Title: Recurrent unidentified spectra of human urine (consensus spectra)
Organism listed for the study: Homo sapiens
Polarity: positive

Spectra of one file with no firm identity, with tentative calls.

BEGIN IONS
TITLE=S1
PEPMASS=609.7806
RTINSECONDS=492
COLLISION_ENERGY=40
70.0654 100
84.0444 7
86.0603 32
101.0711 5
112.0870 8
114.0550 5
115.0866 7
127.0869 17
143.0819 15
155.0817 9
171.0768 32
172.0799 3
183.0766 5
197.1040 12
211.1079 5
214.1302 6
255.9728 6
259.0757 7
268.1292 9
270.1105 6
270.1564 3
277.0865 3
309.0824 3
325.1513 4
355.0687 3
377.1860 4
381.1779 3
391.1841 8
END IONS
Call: Low-mass fragments fit 171.0768 C7H11N2O3+, 155.0817 C7H11N2O2+, 143.0819 C6H11N2O2+, 127.0869 C6H11N2O+, 115.0866 C5H11N2O+, 112.0870 C5H10N3+, 86.0603 C4H8NO+, 84.0444 C4H6NO+, 70.0654 C4H8N+.

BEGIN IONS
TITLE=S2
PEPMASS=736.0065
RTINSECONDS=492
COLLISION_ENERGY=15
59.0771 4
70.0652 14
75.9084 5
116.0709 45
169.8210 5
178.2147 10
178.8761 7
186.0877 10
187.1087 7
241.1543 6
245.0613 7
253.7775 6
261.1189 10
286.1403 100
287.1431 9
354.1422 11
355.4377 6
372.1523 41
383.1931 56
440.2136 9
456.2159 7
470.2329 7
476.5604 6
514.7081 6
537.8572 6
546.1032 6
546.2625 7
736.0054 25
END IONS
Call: Low-mass fragments fit 116.0709 C5H10NO2+, 70.0652 C4H8N+.

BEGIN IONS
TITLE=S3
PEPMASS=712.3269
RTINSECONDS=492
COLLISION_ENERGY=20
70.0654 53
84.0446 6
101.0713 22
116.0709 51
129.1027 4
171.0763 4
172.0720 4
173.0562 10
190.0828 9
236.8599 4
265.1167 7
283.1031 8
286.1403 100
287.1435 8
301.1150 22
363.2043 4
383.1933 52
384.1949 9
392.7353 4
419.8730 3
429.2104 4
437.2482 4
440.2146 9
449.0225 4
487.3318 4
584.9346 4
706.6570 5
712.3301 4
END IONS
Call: Likely formula C29H45N9O12 ([M+H]+, ion C29H46N9O12+).
Peak assignments: 712.3301 C29H46N9O12+ (precursor) | 383.1933 C17H27N4O6+ | 301.1150 C11H17N4O6+ | 286.1403 C12H20N3O5+ | 283.1031 C10H19O9+ | 265.1167 C9H13N8O2+ | 190.0828 C6H12N3O4+ | 173.0562 C6H9N2O4+ | 172.0720 C6H10N3O3+ | 171.0763 C7H11N2O3+ | 116.0709 C5H10NO2+ | 101.0713 C4H9N2O+ | 84.0446 C4H6NO+ | 70.0654 C4H8N+

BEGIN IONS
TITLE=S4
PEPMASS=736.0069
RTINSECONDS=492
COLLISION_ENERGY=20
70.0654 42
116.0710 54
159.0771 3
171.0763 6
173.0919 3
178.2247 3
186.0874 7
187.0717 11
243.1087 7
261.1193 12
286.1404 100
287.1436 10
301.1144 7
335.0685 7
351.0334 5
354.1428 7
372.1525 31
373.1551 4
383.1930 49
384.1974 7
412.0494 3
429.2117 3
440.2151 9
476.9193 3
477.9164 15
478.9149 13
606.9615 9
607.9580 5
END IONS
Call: Low-mass fragments fit 171.0763 C7H11N2O3+, 116.0710 C5H10NO2+, 70.0654 C4H8N+.

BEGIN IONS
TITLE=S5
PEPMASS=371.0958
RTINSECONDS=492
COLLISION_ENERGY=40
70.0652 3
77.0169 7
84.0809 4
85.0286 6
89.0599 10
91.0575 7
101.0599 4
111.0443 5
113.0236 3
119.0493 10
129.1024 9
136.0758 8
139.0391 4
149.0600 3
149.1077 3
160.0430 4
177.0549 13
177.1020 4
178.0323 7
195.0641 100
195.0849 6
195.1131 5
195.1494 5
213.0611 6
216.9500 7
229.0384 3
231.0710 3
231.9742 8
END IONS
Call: Best ion formula, uncertain: C14H20NaO10+.

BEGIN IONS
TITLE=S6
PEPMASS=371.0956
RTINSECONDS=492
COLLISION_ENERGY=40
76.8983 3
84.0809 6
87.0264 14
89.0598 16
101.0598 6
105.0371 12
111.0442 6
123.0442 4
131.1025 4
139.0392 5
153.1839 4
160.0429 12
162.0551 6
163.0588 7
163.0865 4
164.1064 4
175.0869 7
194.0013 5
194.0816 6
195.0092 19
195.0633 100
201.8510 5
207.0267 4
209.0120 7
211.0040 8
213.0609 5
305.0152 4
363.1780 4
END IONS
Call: The ion is C14H20NaO10+. This scan alone may not settle the call.
Peak assignments: 213.0609 C6H13O8+ | 195.0633 C8H12NaO4+ | 139.0392 C7H7O3+ | 111.0442 C6H7O2+ | 101.0598 C5H9O2+ | 89.0598 C4H9O2+

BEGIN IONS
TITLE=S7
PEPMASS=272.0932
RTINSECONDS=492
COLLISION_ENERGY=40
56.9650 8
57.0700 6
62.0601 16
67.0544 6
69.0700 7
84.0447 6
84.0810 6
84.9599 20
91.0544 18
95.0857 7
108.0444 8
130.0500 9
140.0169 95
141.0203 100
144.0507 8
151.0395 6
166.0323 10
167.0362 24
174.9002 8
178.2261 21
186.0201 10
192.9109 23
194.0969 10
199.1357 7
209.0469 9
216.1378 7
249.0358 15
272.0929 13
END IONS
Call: The ion is C10H19NNaO4S+. This scan alone may not settle the call.

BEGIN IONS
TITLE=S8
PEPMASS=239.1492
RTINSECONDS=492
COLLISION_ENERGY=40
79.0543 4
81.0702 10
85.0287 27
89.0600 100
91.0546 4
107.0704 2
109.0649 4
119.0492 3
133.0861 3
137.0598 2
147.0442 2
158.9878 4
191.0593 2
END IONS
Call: [M+H]+ of C10H22O6, probably pentaethylene glycol, OCCOCCOCCOCCOCCO.
Chance of each structure for C10H22O6 [M+H]+: 75% pentaethylene glycol, OCCOCCOCCOCCOCCO | 25% other
Peak assignments: 109.0649 C7H9O+ | 91.0546 C7H7+ | 89.0600 C4H9O2+ | 85.0287 C4H5O2+ | 81.0702 C6H9+

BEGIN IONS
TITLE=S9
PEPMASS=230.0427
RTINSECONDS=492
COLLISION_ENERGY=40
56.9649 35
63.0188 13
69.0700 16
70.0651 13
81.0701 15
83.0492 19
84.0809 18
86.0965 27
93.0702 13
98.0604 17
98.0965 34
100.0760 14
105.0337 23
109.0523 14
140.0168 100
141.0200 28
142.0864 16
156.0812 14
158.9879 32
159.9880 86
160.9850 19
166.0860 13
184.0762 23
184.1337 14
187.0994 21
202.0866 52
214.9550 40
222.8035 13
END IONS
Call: Low-mass fragments fit 83.0492 C5H7O+, 70.0651 C4H8N+.

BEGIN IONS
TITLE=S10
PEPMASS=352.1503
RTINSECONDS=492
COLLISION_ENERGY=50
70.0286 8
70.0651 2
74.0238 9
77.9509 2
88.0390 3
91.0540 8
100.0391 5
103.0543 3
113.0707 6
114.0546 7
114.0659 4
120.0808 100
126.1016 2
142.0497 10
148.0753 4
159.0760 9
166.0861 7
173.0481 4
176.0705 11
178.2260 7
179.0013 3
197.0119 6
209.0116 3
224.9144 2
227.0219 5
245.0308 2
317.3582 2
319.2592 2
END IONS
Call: Best ion formula, uncertain: C16H22N3O6+.
Chance of each structure for C16H21N3O6 [M+H]+: 14% Asp-Ala-Phe, CC(NC(=O)C(N)CC(=O)O)C(=O)NC(Cc1ccccc1)C(=O)O | 9% Ala-Asp-Phe, CC(N)C(=O)NC(CC(=O)O)C(=O)NC(Cc1ccccc1)C(=O)O | 6% Ala-Phe-Asp, CC(N)C(=O)NC(Cc1ccccc1)C(=O)NC(CC(=O)O)C(=O)O | 6% Phe-Ala-Asp, CC(NC(=O)C(N)Cc1ccccc1)C(=O)NC(CC(=O)O)C(=O)O | 5% Phe-Asp-Ala, CC(NC(=O)C(CC(=O)O)NC(=O)C(N)Cc1ccccc1)C(=O)O | 60% other
Peak assignments: 176.0705 C10H10NO2+ | 166.0861 C9H12NO2+ | 159.0760 C6H11N2O3+ | 148.0753 C9H10NO+ | 142.0497 C6H8NO3+ | 120.0808 C8H10N+ | 114.0546 C5H8NO2+ | 113.0707 C5H9N2O+ | 100.0391 C4H6NO2+ | 91.0540 C7H7+ | 74.0238 C2H4NO2+ | 70.0286 C3H4NO+

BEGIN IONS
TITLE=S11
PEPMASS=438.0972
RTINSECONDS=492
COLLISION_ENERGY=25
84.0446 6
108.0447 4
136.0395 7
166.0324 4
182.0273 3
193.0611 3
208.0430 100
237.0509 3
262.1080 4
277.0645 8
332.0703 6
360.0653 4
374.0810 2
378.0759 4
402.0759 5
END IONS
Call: Ranked ion formulas (unconfirmed): C18H20N3O8S+ (100% of fragment height). The first would be C18H19N3O8S as [M+H]+. If C18H20N3O8S+: fragment formulas: 402.0759 C18H16N3O6S+, 332.0703 C15H14N3O4S+, 277.0645 C13H13N2O3S+, 208.0430 C10H10NO2S+, 166.0324 C8H8NOS+, 136.0395 C7H6NO2+, 108.0447 C6H6NO+, 84.0446 C4H6NO+.

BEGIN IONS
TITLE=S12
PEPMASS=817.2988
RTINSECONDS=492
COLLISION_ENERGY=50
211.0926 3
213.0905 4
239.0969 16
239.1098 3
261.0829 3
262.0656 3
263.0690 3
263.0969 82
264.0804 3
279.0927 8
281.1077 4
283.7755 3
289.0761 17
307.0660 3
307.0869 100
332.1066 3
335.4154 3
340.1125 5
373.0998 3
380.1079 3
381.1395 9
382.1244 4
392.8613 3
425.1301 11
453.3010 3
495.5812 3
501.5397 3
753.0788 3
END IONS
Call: Best ion formula, uncertain: C40H51Cl2N4O10+.
Peak assignments: 340.1125 C26H14N+ | 263.0969 C13H21Cl2O+ | 239.0969 C11H21Cl2O+

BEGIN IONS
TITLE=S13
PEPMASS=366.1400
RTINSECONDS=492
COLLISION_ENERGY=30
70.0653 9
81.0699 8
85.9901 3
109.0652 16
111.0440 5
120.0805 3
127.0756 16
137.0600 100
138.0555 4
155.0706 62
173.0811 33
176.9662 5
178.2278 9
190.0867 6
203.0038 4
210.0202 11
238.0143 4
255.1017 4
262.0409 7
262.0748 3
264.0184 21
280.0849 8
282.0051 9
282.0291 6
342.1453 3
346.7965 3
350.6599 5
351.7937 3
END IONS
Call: Best ion formula, uncertain: C14H24NO10+. This scan alone may not settle the call.
Peak assignments: 190.0867 C11H12NO2+ | 176.9662 C4HO8+ | 173.0811 C8H13O4+ | 155.0706 C8H11O3+ | 137.0600 C8H9O2+ | 127.0756 C7H11O2+ | 111.0440 C6H7O2+ | 109.0652 C7H9O+ | 81.0699 C6H9+

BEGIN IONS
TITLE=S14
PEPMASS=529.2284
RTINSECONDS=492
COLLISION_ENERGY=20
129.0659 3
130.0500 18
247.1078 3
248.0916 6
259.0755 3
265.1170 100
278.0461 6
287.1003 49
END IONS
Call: Best ion formula, uncertain: C26H33N4O8+.
Peak assignments: 287.1003 C12H17NO7+• | 248.0916 C13H14NO4+ | 130.0500 C5H8NO3+

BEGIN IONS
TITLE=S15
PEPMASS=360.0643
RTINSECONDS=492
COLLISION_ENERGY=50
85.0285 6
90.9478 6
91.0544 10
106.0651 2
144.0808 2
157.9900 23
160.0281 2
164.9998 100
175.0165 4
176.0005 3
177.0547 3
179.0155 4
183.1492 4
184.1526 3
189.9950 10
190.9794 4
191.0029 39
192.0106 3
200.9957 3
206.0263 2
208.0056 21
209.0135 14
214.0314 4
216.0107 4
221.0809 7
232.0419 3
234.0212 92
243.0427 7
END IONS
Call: Likely iron adduct ion: FeC15H21O5Na+.

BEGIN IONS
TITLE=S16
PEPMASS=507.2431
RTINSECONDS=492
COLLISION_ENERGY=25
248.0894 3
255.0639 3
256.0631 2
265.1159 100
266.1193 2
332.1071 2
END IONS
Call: Best ion formula, uncertain: C22H36N4NaO8+. This scan alone may not settle the call.
Peak assignments: 265.1159 C11H18N2NaO4+

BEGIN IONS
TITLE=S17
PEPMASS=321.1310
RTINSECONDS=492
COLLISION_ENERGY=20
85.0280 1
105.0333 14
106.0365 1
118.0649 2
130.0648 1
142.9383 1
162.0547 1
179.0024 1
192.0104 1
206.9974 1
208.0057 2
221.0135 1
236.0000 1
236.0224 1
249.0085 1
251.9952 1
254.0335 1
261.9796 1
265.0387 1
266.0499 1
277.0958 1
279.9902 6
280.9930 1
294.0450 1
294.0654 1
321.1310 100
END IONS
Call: [M+K]+ of C12H26O7, probably Hexaethylene glycol, OCCOCCOCCOCCOCCOCCO. This ion alone may not settle the call.
Peak assignments: 321.1310 C12H26KO7+ (precursor) | 142.9383 C2KO5+ | 105.0333 C7H5O+ | 85.0280 C4H5O2+

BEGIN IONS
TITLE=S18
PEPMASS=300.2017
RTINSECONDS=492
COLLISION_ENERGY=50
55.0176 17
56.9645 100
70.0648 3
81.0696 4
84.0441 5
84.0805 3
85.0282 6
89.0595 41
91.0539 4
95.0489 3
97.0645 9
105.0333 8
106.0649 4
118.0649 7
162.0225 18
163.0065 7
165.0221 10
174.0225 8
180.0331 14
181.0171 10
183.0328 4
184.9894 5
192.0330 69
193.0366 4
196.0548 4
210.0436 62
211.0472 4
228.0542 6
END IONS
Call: The ion is C12H30NO7+. This scan alone may not settle the call. Some main peaks are unassigned, so the spectrum may be mixed.

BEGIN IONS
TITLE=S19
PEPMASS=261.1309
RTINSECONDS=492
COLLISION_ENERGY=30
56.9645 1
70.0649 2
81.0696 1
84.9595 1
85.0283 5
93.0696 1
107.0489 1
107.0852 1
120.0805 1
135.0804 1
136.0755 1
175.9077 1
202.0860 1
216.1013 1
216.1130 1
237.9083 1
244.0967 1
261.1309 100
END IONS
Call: Low-mass fragments fit 136.0755 C8H10NO+, 135.0804 C9H11O+, 120.0805 C8H10N+, 107.0489 C7H7O+, 93.0696 C7H9+, 81.0696 C6H9+, 70.0649 C4H8N+.
